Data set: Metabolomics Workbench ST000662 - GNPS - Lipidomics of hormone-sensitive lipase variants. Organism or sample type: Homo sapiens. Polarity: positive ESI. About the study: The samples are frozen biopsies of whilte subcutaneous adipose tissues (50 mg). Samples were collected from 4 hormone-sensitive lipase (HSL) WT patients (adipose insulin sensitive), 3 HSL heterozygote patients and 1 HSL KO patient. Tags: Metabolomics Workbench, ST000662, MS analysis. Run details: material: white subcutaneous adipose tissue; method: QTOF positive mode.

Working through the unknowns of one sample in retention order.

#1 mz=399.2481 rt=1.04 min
57.072 <3>
101.098 <5>
199.073 <24> "C6H16O5P+"
299.161 <30> "C12H28O6P+ (C6H12O lost)"
321.205 <9>
338.966 <5>
339.221 <10>
382.266 <3>
382.306 <3>
399.250 <100> "C18H40O7P+ precursor"
Identity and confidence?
[M+H]+ of C18H39O7P; a weak lead is Tri(butoxyethyl)phosphate, CCCCOCCOP(=O)(OCCOCCCC)OCCOCCCC or something close to it. Confidence 0.61.
Possible structures for C18H39O7P [M+H]+ (probability): Tri(butoxyethyl)phosphate, CCCCOCCOP(=O)(OCCOCCCC)OCCOCCCC (0.17); tris[1-(2-methylpropoxy)ethyl] phosphate, CC(C)COC(C)OP(=O)(OC(C)OCC(C)C)OC(C)OCC(C)C (0.04); none of these (0.79)

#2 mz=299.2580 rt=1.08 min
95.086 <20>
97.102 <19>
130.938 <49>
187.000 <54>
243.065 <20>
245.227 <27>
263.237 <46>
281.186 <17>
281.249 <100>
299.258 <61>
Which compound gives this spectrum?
Best ion formula, uncertain: C18H35O3+. This scan alone may not settle the call.

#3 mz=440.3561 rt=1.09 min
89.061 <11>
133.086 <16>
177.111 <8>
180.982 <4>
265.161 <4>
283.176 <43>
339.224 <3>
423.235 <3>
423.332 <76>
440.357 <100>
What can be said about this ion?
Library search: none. Formula: undetermined. Precursor loses NH3 to 423.332. Fragments with one fitting formula: 133.086 C6H13O3+.

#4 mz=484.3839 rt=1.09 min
89.061 <6>
133.086 <11> "C6H13O3+"
177.110 <4>
221.138 <3> "C10H21O5+"
239.145 <3>
283.176 <2> "C12H27O7+"
327.202 <20> "C14H31O8+ (C10H23N lost)"
431.357 <1>
467.358 <42> "C24H51O8+ (NH3 lost)"
484.383 <100> "C24H54NO8+ precursor"
Annotation?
[M+NH4]+ of C24H50O8; a weak lead is CCCCCCCCCCOCCOCCOCCOCCOCCOCCOCCO or something close to it. Likely class: Organooxygen compounds. Confidence 0.56.
Possible structures for C24H50O8 [M+NH4]+ (probability): CCCCCCCCCCOCCOCCOCCOCCOCCOCCOCCO (0.56); CC(C)CCCCCCCOCCOCCOCCOCCOCCOCCOCCO (0.06); none of these (0.38)

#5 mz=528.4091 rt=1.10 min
89.061 <6>
133.086 <11> "C6H13O3+"
141.160 <2>
177.113 <6> "C8H17O4+"
327.200 <3> "C14H31O8+"
371.230 <14> "C16H35O9+ (C10H23N lost)"
387.255 <12>
511.383 <35> "C26H55O9+ (NH3 lost)"
526.739 <2>
528.410 <100> "C26H58NO9+ precursor"
Best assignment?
[M+NH4]+ of C26H54O9; a weak lead is CCCCCCCCCCOCCOCCOCCOCCOCCOCCOCCOCCO or something close to it. Likely class: Organooxygen compounds. Confidence 0.54.
Possible structures for C26H54O9 [M+NH4]+ (probability): CCCCCCCCCCOCCOCCOCCOCCOCCOCCOCCOCCO (0.54); CC(C)CCCCCCCOCCOCCOCCOCCOCCOCCOCCOCCO (0.04); CCCCCC(CCC)COCCOCCOCCOCCOCCOCCOCCOCCO (0.04); none of these (0.38)

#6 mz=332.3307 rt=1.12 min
91.056 <3>
117.071 <5>
119.086 <42> "C9H11+"
149.060 <3>
207.036 <3>
212.237 <11> "C14H30N+ (C9H12 lost)"
235.184 <2>
297.278 <3>
315.146 <4>
332.331 <100> "C23H42N+ precursor"
What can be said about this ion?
Best ion formula, uncertain: C23H42N+. This scan alone may not settle the call. Confidence 0.63.

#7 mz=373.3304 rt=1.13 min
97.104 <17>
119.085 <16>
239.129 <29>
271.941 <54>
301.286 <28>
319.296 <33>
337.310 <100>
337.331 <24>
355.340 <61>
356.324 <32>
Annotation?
Best ion formula, uncertain: C22H45O4+.

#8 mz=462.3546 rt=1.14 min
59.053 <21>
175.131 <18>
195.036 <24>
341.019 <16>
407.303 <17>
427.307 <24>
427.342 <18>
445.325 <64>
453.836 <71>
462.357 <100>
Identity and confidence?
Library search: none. Formula: undetermined.

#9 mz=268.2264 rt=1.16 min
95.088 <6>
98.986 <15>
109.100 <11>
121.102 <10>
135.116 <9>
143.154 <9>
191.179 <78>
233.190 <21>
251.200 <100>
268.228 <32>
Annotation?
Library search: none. Formula: undetermined. Precursor loses NH3 to 251.200, H2O + NH3 to 233.190. Fragments with one fitting formula: 135.116 C10H15+, 121.102 C9H13+.

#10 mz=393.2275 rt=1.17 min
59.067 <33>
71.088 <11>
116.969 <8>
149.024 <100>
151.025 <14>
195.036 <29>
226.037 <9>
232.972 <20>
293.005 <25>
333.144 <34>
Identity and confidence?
Best ion formula, uncertain: C22H33O6+.

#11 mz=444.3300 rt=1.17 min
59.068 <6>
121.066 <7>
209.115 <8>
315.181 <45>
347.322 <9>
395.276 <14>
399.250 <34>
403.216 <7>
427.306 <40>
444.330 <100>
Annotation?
Best ion formula, uncertain: C24H46NO6+. This scan alone may not settle the call.

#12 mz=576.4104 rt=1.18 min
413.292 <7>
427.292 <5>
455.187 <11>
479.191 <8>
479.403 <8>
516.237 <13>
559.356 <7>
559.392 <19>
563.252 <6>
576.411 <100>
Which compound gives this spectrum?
Best ion formula, uncertain: C30H58NO9+. This spectrum alone may not be enough to confirm it.

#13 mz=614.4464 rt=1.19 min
89.063 <2>
133.085 <3>
177.113 <2> "C8H17O4+"
227.200 <45> "C14H27O2+"
496.154 <3>
510.238 <2>
555.166 <34>
556.157 <3>
597.419 <20> "C30H61O11+ (NH3 lost)"
614.449 <100> "C30H64NO11+ precursor"
Annotation?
[M+NH4]+ of C30H60O11; a weak lead is CCCCCCCCCCCC(=O)OCCOCCOCCOCCOCCOCCOCCOCCOCCO or something close to it. Confidence 0.65.
Possible structures for C30H60O11 [M+NH4]+ (probability): CCCCCCCCCCCC(=O)OCCOCCOCCOCCOCCOCCOCCOCCOCCO (0.65); none of these (0.35)

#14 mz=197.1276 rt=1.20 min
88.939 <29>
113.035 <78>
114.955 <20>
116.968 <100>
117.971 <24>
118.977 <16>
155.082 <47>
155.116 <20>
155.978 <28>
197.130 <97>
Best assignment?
Best ion formula, uncertain: C10H17N2O2+. This spectrum alone may not be enough to confirm it.

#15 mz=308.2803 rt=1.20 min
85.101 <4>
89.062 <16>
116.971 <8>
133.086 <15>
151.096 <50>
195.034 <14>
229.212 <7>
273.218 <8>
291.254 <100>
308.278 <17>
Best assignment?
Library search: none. Formula: undetermined. Precursor loses NH3 to 291.254.

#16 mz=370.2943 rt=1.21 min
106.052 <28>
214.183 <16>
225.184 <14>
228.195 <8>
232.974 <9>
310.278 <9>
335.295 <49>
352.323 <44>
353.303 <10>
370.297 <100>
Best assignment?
Best ion formula, uncertain: C21H40NO4+. This spectrum alone may not be enough to confirm it.

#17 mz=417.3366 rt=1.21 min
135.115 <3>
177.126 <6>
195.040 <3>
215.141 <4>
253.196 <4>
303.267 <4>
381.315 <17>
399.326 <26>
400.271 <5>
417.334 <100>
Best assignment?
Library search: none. Candidate ion formulas, none certain: C27H45O3+, score 0.65. If C27H45O3+: assigned ions: 399.326 C27H43O2+, 381.315 C27H41O+. Precursor loses H2O to 399.326, 2 H2O to 381.315.

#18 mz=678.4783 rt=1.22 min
133.086 <3> "C6H13O3+"
177.112 <2> "C8H17O4+"
247.206 <2> "C17H27O+"
291.232 <4> "C19H31O2+"
335.258 <1> "C21H35O3+"
535.314 <2> "C26H47O11+ (C9H21N lost)"
617.179 <2>
618.181 <15>
661.452 <16> "C35H65O11+ (NH3 lost)"
678.478 <100> "C35H68NO11+ precursor"
Identity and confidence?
[M+NH4]+ of C35H64O11; a weak lead is CCCCCCCCCc1ccc(OCCOCCOCCOCCOCCOCCOCCOCCOCCOCCO)cc1 or something close to it. Confidence 0.50.
Possible structures for C35H64O11 [M+NH4]+ (probability): CCCCCCCCCc1ccc(OCCOCCOCCOCCOCCOCCOCCOCCOCCOCCO)cc1 (0.42); CCCCCCCCCc1ccccc1OCCOCCOCCOCCOCCOCCOCCOCCOCCOCCO (0.10); CCCCCCC(C)(C)c1ccc(OCCOCCOCCOCCOCCOCCOCCOCCOCCOCCO)cc1 (0.06); CCC(C)CCC(CC)c1ccc(OCCOCCOCCOCCOCCOCCOCCOCCOCCOCCO)cc1 (0.05); CC(C)CCCCCCc1ccc(OCCOCCOCCOCCOCCOCCOCCOCCOCCOCCO)cc1 (0.04); none of these (0.33)

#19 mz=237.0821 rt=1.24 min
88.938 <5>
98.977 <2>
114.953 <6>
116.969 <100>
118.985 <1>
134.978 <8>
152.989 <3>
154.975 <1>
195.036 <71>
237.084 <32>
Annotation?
Likely calcium adduct ion: CaC8H21O3S+. Confidence 0.93.

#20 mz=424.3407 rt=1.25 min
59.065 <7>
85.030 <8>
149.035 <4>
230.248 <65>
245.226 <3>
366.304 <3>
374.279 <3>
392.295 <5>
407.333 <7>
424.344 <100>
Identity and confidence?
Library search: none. Candidate ion formulas, none certain: C25H46NO4+, score 0.25.

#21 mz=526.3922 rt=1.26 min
133.085 <3>
177.111 <2>
227.200 <86> "C14H27O2+"
332.314 <2>
385.276 <16>
468.252 <2>
491.360 <2>
509.371 <30> "C26H53O9+ (NH3 lost)"
524.709 <2>
526.394 <100> "C26H56NO9+ precursor"
What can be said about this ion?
[M+NH4]+ of C26H52O9; probably CCCCCCCCCCCC(=O)OCCOCCOCCOCCOCCOCCOCCO or a near isomer. Likely class: Fatty Acyls. Confidence 0.71.
Possible structures for C26H52O9 [M+NH4]+ (probability): CCCCCCCCCCCC(=O)OCCOCCOCCOCCOCCOCCOCCO (0.71); none of these (0.29)

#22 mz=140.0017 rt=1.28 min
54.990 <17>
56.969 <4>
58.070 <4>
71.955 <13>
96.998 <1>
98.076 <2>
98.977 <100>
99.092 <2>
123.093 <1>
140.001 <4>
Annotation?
Likely inorganic or metal-containing ion. Confidence 0.80.

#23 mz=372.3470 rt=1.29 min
69.073 <7>
97.102 <7> "C7H13+"
301.288 <11> "C22H37+ (H9NO3 lost)"
309.315 <7> "C21H41O+ (CH5NO2 lost)"
319.298 <29>
336.324 <29>
337.310 <49> "C22H41O2+ (H2O + NH3 lost)"
354.336 <100> "C22H44NO2+ (H2O lost)"
355.318 <7>
372.347 <96> "C22H46NO3+ precursor"
Which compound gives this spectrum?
Likely formula C22H45NO3 ([M+H]+, ion C22H46NO3+). Confidence 0.89.

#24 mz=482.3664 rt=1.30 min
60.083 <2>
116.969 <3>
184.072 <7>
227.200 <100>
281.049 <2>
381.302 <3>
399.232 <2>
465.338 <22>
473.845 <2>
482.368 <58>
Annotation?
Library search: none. Candidate ion formulas, none certain: C28H52NO3S+, score 0.44; C24H52NO8+, score 0.32.

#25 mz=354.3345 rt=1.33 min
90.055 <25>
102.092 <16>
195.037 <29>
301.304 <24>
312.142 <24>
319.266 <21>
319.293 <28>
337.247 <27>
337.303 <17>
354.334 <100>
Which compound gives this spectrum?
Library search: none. Formula: undetermined. Fragments with one fitting formula: 102.092 C5H12NO+, 90.055 C3H8NO2+.

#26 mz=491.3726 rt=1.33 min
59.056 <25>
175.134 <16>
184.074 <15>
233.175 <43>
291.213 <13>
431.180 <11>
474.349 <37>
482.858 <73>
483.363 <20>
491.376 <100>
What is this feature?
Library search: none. Formula: undetermined. Precursor loses NH3 to 474.349.

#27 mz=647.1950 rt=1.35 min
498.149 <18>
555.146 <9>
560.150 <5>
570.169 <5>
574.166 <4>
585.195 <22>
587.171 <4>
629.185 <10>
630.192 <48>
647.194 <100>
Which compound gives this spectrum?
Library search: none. Candidate ion formulas, none certain: C26H35N2O17+, score 0.12. Precursor loses H2O to 629.185.

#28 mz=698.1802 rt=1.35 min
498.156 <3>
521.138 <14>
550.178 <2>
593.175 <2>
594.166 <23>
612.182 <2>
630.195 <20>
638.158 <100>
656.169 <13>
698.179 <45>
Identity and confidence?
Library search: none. Candidate ion formulas, none certain: C44H28NO8+, score 0.14. Precursor loses C2H2O to 656.169, C2H4O2 to 638.158.

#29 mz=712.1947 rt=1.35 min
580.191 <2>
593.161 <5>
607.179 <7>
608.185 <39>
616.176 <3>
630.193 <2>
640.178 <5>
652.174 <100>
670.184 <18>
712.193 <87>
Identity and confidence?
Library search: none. Candidate ion formulas, none certain: C24H42NO21S+, score 0.12. Precursor loses C2H2O to 670.184, C2H4O2 to 652.174.

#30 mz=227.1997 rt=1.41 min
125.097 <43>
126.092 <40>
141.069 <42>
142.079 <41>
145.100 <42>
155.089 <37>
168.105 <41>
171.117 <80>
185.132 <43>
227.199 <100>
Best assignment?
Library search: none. Formula: undetermined.
